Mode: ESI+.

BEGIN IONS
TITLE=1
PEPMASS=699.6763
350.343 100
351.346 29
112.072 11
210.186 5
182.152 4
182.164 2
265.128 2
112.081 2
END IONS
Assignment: Likely the lipid FA 18:1 amide of piperidine (C23H43NO, [2M+H]+). Another ion of the same compound would help confirm this. (p = 0.73). RT 16.1 min.
Assigned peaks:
350.343 C23H44NO+
210.186 C13H24NO+

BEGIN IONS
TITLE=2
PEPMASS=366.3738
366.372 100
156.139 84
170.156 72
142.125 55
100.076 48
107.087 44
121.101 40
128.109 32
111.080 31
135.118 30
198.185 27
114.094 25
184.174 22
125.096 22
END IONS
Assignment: [M+H]+ of C24H47NO; a weak lead is N-pentylnonadec-9-enamide, CCCCCCCCCC=CCCCCCCCC(=O)NCCCCC or something close to it. Likely class: Fatty Acyls. (p = 0.51). RT 16.2 min.
Structure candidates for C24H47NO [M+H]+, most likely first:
0.14 N-pentylnonadec-9-enamide, CCCCCCCCCC=CCCCCCCCC(=O)NCCCCC
0.04 CCCCCCCCC=CCCCCCCCCCC(=O)NCCCC (in silico)
0.82 something else
Assigned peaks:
366.372 C24H48NO+ precursor
198.185 C12H24NO+
170.156 C10H20NO+
156.139 C9H18NO+
142.125 C8H16NO+
135.118 C10H15+
128.109 C7H14NO+
125.096 C8H13O+
121.101 C9H13+
111.080 C7H11O+
107.087 C8H11+
100.076 C5H10NO+

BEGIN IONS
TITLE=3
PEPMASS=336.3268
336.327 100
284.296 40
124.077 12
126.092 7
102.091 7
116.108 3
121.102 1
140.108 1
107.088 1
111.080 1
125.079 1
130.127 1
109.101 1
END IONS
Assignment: Ion C22H42NO+, likely [M+H]+ of C22H41NO; structure open. (p = 0.71). RT 16.2 min.
Assigned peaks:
336.327 C22H42NO+ precursor
284.296 C18H38NO+ (C4H4 lost)
126.092 C7H12NO+
124.077 C7H10NO+
116.108 C6H14NO+
102.091 C5H12NO+

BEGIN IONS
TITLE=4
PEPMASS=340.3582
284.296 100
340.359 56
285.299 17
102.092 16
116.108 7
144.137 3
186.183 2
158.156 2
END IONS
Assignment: [M+H]+ of C22H45NO; a weak lead is N-butyloctadecanamide, CCCCCCCCCCCCCCCCCC(=O)NCCCC or something close to it. (p = 0.51). RT 16.2 min.
Structure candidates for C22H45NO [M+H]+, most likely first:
0.12 N-butyloctadecanamide, CCCCCCCCCCCCCCCCCC(=O)NCCCC
0.88 something else
Assigned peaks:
340.359 C22H46NO+ precursor
284.296 C18H38NO+ (C4H8 lost)
116.108 C6H14NO+
102.092 C5H12NO+

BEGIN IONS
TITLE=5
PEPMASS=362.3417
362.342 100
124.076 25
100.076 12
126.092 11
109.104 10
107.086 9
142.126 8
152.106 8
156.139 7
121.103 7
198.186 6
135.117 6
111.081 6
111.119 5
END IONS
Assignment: Ion C22H45NNaO+, likely [M+Na]+ of C22H45NO; structure open. Another ion of the same compound would help confirm this. (p = 0.91). RT 16.3 min.
Assigned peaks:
362.342 C22H45NNaO+ precursor
198.186 C12H24NO+
156.139 C9H18NO+
152.106 C7H15NNaO+
135.117 C10H15+
121.103 C9H13+
111.119 C8H15+
111.081 C7H11O+
107.086 C8H11+
100.076 C5H10NO+

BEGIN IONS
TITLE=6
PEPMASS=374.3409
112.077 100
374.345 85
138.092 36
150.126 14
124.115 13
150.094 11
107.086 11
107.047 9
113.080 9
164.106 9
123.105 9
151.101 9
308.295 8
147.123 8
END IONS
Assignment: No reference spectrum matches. Ranked ion formulas (unconfirmed): C25H44NO+ 0.58. Top candidate: [M+H]+ of C25H43NO. If C25H44NO+: main product ions: 308.295 C20H38NO+, 150.094 C9H12NO+, 138.092 C8H12NO+, 112.077 C6H10NO+, 107.086 C8H11+. RT 16.4 min.

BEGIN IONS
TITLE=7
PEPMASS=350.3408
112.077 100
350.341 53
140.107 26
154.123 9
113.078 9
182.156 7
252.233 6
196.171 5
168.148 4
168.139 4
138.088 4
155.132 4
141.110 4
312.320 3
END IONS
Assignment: Likely the lipid FA 18:1 amide of piperidine (C23H43NO, [M+H]+). (p = 0.82). RT 16.4 min.
Assigned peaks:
350.341 C23H44NO+ precursor
252.233 C16H30NO+ (C7H14 lost)
196.171 C12H22NO+
182.156 C11H20NO+
168.139 C10H18NO+
154.123 C9H16NO+
140.107 C8H14NO+
112.077 C6H10NO+

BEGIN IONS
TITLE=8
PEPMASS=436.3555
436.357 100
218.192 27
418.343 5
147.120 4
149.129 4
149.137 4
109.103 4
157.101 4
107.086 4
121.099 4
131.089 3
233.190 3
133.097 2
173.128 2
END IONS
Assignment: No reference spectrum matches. Ranked ion formulas (unconfirmed): C25H46N3O3+ 0.21. Low-mass fragments fit 149.129 C6H17N2O2+, 133.097 C5H13N2O2+, 109.103 C8H13+. RT 16.4 min.

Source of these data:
Source: Piper nigrum
Instrument: Xevo G2 Q-Tof
Preparation in this study: Dried plants extracted with methanol by sonication 3 h; 2 mg/mL in MeOH. Acquity UPLC BEH C18, water/MeCN 0.1% formic acid gradient, Xevo G2 Q-TOF, ESI, DDA.
Extract: methanol
Material: plant fruit
Method: positive ion mode, C18, Xevo G2 Q-TOF
Dataset: LC-MS/MS data from 337 Medicinal Plants listed in Korean Pharmacopeia
